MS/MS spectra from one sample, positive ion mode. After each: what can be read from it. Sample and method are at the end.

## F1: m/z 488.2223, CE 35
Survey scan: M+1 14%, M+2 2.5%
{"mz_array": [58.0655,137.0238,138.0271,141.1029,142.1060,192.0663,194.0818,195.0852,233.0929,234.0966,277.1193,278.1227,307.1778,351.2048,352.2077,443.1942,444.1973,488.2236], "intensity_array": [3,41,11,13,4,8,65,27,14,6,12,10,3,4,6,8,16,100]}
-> C24H31N4O7+; most likely C24H30N4O7 as [M+H]+. No structure assigned. Likely class: Benzene and substituted derivatives. What was isolated is the M+1 isotope of that ion. (p = 0.90). RT 486 s.

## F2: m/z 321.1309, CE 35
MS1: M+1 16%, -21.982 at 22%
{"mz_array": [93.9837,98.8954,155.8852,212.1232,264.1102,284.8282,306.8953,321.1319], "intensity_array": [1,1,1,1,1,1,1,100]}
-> The ion is C15H22NaO6+. Another ion of the same compound would help confirm this. RT 487 s.

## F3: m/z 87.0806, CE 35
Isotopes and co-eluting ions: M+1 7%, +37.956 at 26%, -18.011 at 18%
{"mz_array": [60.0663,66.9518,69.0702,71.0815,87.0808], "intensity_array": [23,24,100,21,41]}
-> C5H11O+; most likely C5H10O as [M+H]+. No structure assigned. (p = 0.73). RT 488 s.
Possible structures for C5H10O [M+H]+ (probability): Cyclopentanol, OC1CCCC1, p=33%; 2-methyl-3-buten-2-ol, C=CC(C)(C)O, p=10%; 3-Methyl-3-buten-2-ol, (R)-, C=C(C)C(C)O, p=4%; something else, p=53%
Peaks: m/z 69.0702 C5H9+ (loss of H2O); m/z 87.0808 C5H11O+ (precursor)

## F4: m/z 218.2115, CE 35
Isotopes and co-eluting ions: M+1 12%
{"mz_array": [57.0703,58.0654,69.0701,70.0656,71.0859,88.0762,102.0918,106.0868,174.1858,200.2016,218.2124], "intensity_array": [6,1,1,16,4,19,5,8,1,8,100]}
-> [M+H]+ of C12H27NO2; best candidate, uncertain: 2-[2-hydroxyethyl(octyl)amino]ethanol, CCCCCCCCN(CCO)CCO. Likely class: Organonitrogen compounds. (p = 0.60). RT 488 s.
Possible structures (probability): 2-[2-hydroxyethyl(octyl)amino]ethanol, CCCCCCCCN(CCO)CCO as [M+H]+, p=60%; Dodecanoic acid, CCCCCCCCCCCC(=O)O as [M+NH4]+, p=7%; something else, p=33%
Peaks: m/z 57.0703 C4H9+; m/z 70.0656 C4H8N+; m/z 71.0859 C5H11+; m/z 88.0762 C4H10NO+; m/z 102.0918 C5H12NO+; m/z 106.0868 C4H12NO2+; m/z 174.1858 C10H24NO+ (loss of C2H4O); m/z 200.2016 C12H26NO+ (loss of H2O); m/z 218.2124 C12H28NO2+ (precursor)

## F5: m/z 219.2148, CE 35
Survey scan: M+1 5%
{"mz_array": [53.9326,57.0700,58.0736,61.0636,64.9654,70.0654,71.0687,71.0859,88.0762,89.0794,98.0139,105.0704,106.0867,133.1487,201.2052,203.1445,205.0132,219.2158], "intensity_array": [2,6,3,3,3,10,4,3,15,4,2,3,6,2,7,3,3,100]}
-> The ion is C12H28NO2+. What was isolated is the M+1 isotope of that ion. RT 489 s.

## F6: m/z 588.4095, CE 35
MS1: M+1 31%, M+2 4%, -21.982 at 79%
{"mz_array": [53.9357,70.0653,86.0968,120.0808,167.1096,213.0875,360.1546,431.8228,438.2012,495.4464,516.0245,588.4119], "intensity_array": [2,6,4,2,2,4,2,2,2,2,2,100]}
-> [M+Na]+ of C30H55N5O5; best candidate, uncertain: O=C1CCCCCNC(=O)CCCCCNC(=O)CCCCCNC(=O)CCCCCNC(=O)CCCCCN1. Another ion of the same compound would help confirm this. (p = 0.53). RT 490 s.
Peaks: m/z 70.0653 C4H8N+; m/z 86.0968 C5H12N+; m/z 120.0808 C8H10N+; m/z 213.0875 C9H13N2O4+; m/z 360.1546 C16H23N3NaO5+; m/z 588.4119 C30H55N5NaO5+ (precursor)

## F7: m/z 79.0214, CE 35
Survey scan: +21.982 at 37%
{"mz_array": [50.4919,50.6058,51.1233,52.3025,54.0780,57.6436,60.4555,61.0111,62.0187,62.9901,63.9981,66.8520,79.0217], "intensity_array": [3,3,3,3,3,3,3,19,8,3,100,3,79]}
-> [M+H]+ of C2H6OS: Dimethyl sulfoxide, C[S+](C)[O-]. (p = 0.90). RT 490 s.
Possible structures for C2H6OS [M+H]+ (probability): Dimethyl sulfoxide, C[S+](C)[O-], p=90%; something else, p=10%
Peaks: m/z 61.0111 C2H5S+ (loss of H2O); m/z 79.0217 C2H7OS+ (precursor)

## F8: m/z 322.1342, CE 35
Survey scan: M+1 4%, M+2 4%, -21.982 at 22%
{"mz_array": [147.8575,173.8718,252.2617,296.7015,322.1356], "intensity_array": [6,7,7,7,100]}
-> Best ion formula, uncertain: C15H22NaO6+. What was isolated is the M+1 isotope of that ion. RT 490 s.

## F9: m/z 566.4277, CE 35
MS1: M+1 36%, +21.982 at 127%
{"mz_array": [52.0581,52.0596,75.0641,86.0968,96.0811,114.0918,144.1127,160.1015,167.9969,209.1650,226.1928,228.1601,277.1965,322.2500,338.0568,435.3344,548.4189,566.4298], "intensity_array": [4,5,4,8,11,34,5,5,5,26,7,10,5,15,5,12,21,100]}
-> [M+H]+ of C30H55N5O5; best candidate, uncertain: O=C1CCCCCNC(=O)CCCCCNC(=O)CCCCCNC(=O)CCCCCNC(=O)CCCCCN1. (p = 0.55). RT 490 s.
Possible structures for C30H55N5O5 [M+H]+ (probability): O=C1CCCCCNC(=O)CCCCCNC(=O)CCCCCNC(=O)CCCCCNC(=O)CCCCCN1, p=55%; something else, p=45%
Peaks: m/z 86.0968 C5H12N+; m/z 96.0811 C6H10N+; m/z 114.0918 C6H12NO+; m/z 209.1650 C12H21N2O+; m/z 226.1928 C12H24N3O+; m/z 228.1601 C12H22NO3+; m/z 277.1965 C21H25+; m/z 322.2500 C18H32N3O2+; m/z 435.3344 C24H43N4O3+; m/z 548.4189 C30H54N5O4+ (loss of H2O); m/z 566.4298 C30H56N5O5+ (precursor)

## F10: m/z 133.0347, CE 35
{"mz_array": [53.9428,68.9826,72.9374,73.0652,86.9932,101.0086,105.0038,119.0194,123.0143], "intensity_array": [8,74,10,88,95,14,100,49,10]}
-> Likely magnesium adduct ion: MgC3H9O4+. (p = 0.97) The spectrum may be mixed. RT 491 s.

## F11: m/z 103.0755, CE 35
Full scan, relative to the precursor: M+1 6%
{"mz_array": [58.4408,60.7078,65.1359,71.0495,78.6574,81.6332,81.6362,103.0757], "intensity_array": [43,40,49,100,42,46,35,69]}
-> The ion is C5H11O2+. This scan alone may not settle the call. Some main peaks are unassigned, so the spectrum may be mixed. RT 491 s.

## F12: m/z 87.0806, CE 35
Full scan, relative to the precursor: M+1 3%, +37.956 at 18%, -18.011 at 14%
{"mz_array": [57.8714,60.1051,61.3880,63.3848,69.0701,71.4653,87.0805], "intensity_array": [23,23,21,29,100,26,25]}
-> The ion is C5H11O+. This scan alone may not settle the call. RT 493 s.

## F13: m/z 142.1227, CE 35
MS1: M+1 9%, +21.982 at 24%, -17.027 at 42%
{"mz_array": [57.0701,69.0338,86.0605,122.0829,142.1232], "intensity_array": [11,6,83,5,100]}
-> C8H16NO+; most likely C8H15NO as [M+H]+. No structure assigned. (p = 0.82). RT 493 s.
Possible structures for C8H15NO [M+H]+ (probability): 1-(2-methylpropyl)pyrrolidin-2-one, CC(C)CN1CCCC1=O, p=10%; 1-butylpyrrolidin-2-one, CCCCN1CCCC1=O, p=9%; something else, p=81%
Peaks: m/z 57.0701 C4H9+ (loss of C4H7NO); m/z 69.0338 C4H5O+ (loss of C4H11N); m/z 86.0605 C4H8NO+ (loss of C4H8); m/z 142.1232 C8H16NO+ (precursor)

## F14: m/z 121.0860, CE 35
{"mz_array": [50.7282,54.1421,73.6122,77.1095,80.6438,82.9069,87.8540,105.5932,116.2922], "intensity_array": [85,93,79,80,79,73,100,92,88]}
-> The ion is C5H13O3+. Another ion of the same compound would help confirm this. Some main peaks are unassigned, so the spectrum may be mixed. The spectrum may be mixed. RT 494 s.

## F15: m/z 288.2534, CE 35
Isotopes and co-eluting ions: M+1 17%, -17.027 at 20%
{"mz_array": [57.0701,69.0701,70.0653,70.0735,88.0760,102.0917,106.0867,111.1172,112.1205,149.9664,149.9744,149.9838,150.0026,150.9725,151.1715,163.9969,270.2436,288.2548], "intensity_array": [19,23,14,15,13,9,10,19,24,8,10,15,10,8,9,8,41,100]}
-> The ion is C16H34NO3+. This scan alone may not settle the call. (p = 0.91). RT 494 s.
Peaks: m/z 57.0701 C4H9+; m/z 69.0701 C5H9+; m/z 70.0653 C4H8N+; m/z 88.0760 C4H10NO+; m/z 102.0917 C5H12NO+; m/z 106.0867 C4H12NO2+; m/z 111.1172 C8H15+; m/z 270.2436 C16H32NO2+ (loss of H2O); m/z 288.2548 C16H34NO3+ (precursor)

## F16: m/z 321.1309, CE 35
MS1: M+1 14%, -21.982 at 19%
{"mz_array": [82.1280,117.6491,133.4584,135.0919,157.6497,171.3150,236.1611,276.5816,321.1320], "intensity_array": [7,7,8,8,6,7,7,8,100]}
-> Best ion formula, uncertain: C15H22NaO6+. This scan alone may not settle the call. RT 495 s.

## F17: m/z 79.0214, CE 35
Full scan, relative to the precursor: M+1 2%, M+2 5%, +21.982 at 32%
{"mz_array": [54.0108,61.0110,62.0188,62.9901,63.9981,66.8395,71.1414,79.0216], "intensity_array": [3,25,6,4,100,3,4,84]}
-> [M+H]+ of C2H6OS: Dimethyl sulfoxide, C[S+](C)[O-]. (p = 0.90). RT 495 s.
Possible structures for C2H6OS [M+H]+ (probability): Dimethyl sulfoxide, C[S+](C)[O-], p=90%; something else, p=10%
Peaks: m/z 61.0110 C2H5S+ (loss of H2O); m/z 62.9901 CH3OS+ (loss of CH4); m/z 79.0216 C2H7OS+ (precursor)

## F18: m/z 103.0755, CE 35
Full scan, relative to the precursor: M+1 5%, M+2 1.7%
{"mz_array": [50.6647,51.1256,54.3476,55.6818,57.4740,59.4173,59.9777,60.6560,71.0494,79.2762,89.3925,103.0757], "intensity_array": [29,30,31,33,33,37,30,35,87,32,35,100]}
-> The ion is C5H11O2+. This scan alone may not settle the call. Some main peaks are unassigned, so the spectrum may be mixed. RT 496 s.

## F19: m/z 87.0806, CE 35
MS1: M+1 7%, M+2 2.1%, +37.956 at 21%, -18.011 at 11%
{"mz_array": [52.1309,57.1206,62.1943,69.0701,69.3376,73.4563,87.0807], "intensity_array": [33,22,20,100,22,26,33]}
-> The ion is C5H11O+. This scan alone may not settle the call. RT 499 s.

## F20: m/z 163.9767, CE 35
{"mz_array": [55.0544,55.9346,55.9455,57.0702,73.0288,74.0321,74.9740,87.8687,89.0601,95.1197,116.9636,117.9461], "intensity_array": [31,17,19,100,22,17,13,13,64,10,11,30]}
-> Likely iron adduct ion: FeC3H8O4+. This scan alone may not settle the call. (p = 0.83). RT 499 s.

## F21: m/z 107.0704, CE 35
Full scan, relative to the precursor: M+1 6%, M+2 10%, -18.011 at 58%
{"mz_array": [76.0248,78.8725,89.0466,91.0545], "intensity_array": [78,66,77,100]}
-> Best ion formula, uncertain: C4H11O3+. Some main peaks are unassigned, so the spectrum may be mixed. RT 499 s.

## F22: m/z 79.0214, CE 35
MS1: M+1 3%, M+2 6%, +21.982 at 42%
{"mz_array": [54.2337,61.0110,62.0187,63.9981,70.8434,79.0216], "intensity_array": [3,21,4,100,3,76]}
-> [M+H]+ of C2H6OS: Dimethyl sulfoxide, C[S+](C)[O-]. (p = 0.90). RT 500 s.
Possible structures for C2H6OS [M+H]+ (probability): Dimethyl sulfoxide, C[S+](C)[O-], p=90%; something else, p=10%
Peaks: m/z 61.0110 C2H5S+ (loss of H2O); m/z 79.0216 C2H7OS+ (precursor)

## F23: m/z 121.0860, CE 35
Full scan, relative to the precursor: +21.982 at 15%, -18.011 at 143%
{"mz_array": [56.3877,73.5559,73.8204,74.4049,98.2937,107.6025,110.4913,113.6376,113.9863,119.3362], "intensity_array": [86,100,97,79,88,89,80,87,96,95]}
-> Best ion formula, uncertain: C5H13O3+. This scan alone may not settle the call. Some main peaks are unassigned, so the spectrum may be mixed. RT 501 s.

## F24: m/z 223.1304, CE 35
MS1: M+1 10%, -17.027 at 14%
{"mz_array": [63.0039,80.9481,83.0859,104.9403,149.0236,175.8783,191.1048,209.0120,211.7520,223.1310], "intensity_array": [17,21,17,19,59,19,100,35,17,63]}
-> Precursor loses CH4O to 191.1048. Small ions: 83.0859 C6H11+. RT 502 s.

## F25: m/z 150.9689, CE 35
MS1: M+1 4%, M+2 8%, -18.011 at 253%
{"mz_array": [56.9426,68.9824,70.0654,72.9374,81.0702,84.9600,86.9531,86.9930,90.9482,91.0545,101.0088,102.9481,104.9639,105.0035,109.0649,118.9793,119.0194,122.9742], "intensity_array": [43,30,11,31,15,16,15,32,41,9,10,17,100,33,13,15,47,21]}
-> Likely iron adduct ion: FeC2H7O4+. (p = 0.97). RT 502 s.

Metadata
Sample origin: Vibrio cholerae
Acquired on: Thermo Fusion Orbitrap
Sample: method: rp pos; material: bacterial cells; strain: N16961 background; factor: mutanat; sample source: Bacterial origin
Study: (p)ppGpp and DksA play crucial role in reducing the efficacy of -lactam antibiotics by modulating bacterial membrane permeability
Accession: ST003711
